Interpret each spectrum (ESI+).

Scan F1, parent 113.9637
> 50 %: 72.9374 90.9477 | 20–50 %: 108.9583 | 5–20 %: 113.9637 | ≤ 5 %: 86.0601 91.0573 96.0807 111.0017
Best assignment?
Reads as iron adduct ion (FeC2H4NO+). It comes off at 5.8 min.

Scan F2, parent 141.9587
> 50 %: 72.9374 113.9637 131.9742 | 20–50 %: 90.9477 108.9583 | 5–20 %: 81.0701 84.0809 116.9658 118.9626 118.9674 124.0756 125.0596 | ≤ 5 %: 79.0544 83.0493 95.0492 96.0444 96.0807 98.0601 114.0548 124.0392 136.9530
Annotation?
Reads as inorganic or metal-containing ion. It comes off at 5.8 min.

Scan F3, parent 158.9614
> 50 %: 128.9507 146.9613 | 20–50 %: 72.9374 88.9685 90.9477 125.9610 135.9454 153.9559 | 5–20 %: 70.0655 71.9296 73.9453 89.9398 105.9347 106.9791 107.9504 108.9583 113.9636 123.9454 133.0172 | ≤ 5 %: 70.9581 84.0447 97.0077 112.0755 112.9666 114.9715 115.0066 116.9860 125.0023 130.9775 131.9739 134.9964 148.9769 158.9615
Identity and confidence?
Reads as inorganic or metal-containing ion. It comes off at 5.9 min.

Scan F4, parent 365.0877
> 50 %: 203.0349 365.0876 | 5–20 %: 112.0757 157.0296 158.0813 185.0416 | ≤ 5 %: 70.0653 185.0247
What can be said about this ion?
Tentative composition C12H22NaO9S+. It comes off at 5.9 min.
Peaks:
157.0296 C5H10NaO2S+
203.0349 C6H12NaO4S+
365.0876 C12H22NaO9S+ precursor

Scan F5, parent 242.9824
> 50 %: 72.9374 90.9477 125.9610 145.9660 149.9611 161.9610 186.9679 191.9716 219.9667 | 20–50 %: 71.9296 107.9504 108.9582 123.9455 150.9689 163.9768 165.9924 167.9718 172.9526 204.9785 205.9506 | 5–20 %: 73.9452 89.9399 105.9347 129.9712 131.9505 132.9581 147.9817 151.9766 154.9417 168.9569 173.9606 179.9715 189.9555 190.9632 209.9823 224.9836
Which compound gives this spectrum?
Reads as inorganic or metal-containing ion. It comes off at 5.9 min.

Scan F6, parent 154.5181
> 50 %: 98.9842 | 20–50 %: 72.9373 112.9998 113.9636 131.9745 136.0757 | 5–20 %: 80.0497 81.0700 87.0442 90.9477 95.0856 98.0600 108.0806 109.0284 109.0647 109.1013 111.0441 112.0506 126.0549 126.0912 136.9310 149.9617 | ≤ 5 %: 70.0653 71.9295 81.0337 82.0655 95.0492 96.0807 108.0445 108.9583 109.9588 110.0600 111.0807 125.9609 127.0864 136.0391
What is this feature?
No annotation. It comes off at 5.9 min.

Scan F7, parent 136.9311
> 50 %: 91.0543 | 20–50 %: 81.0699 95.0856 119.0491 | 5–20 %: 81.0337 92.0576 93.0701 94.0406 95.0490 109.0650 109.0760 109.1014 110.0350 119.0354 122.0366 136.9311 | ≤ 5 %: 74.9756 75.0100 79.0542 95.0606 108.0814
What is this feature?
No confident match or formula. It comes off at 5.9 min.

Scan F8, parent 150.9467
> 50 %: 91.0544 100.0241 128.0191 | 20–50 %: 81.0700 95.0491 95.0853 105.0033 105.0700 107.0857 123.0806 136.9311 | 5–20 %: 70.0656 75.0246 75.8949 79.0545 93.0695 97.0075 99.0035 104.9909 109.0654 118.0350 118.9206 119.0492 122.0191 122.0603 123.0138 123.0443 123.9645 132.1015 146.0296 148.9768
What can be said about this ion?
Losses from the precursor: CH4O to 118.9206. It comes off at 5.9 min.

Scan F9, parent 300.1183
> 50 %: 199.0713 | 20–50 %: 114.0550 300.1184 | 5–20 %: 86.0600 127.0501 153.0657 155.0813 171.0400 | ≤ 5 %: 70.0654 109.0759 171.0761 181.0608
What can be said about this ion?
Likely formula C12H17N3O6 ([M+H]+, ion C12H18N3O6+). Likely class: Carboxylic acids and derivatives. It comes off at 5.9 min.
Peaks:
86.0600 C4H8NO+
114.0550 C5H8NO2+
127.0501 C5H7N2O2+
153.0657 C7H9N2O2+
155.0813 C7H11N2O2+
171.0400 C6H7N2O4+
199.0713 C8H11N2O4+
300.1184 C12H18N3O6+ precursor

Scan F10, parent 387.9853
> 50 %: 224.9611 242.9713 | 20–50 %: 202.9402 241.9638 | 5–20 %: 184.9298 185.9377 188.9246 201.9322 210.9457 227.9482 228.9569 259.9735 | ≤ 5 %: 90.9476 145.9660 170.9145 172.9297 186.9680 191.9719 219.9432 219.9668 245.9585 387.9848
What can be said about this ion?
Reads as inorganic or metal-containing ion. It comes off at 5.9 min.

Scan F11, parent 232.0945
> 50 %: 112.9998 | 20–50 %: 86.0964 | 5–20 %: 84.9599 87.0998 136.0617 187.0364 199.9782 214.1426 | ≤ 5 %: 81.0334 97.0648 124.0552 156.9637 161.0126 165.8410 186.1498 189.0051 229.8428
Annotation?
Tentative composition C11H15NNaO3+. This ion alone may not settle the call. It comes off at 6.0 min.
Peaks:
86.0964 C5H12N+
97.0648 C6H9O+
187.0364 C9H8NaO3+

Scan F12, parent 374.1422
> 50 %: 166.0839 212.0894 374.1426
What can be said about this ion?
Tentative composition C14H25NNaO9+. It comes off at 6.0 min.
Peaks:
166.0839 C7H13NNaO2+
212.0894 C8H15NNaO4+
374.1426 C14H25NNaO9+ precursor

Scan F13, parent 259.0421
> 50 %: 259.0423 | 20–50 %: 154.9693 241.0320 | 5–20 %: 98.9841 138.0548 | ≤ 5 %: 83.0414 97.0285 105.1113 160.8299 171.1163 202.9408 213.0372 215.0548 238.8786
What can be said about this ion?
Tentative composition C8H12NaO8+. A better scan would help confirm this. It comes off at 6.0 min.

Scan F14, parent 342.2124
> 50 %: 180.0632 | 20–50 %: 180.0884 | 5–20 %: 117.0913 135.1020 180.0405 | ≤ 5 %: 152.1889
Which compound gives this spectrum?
Low-mass fragments fit 135.1020 C6H15O3+, 117.0913 C6H13O2+. It comes off at 6.0 min.

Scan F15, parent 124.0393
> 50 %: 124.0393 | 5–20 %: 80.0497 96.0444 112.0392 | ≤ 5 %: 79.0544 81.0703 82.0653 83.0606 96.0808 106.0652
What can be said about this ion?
Likely formula C6H5NO2 ([M+H]+, ion C6H6NO2+). It comes off at 6.1 min.
Peaks:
80.0497 C5H6N+
96.0444 C5H6NO+
124.0393 C6H6NO2+ precursor

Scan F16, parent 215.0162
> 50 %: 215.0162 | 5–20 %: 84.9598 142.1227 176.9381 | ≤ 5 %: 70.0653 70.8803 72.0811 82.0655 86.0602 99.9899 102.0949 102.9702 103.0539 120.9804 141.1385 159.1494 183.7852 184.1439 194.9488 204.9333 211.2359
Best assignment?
No confident match or formula. It comes off at 6.1 min.

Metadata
Sample origin: Solanum lycopersicum
Mass spectrometer: Q Exactive
Time: 1 days post planting
Method: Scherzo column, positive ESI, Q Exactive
Extract: methanol-water (1:1)
Material: Seedling
Data set: Tomato Endophyte Positive Mode
Keywords: Tomato, Endophyte
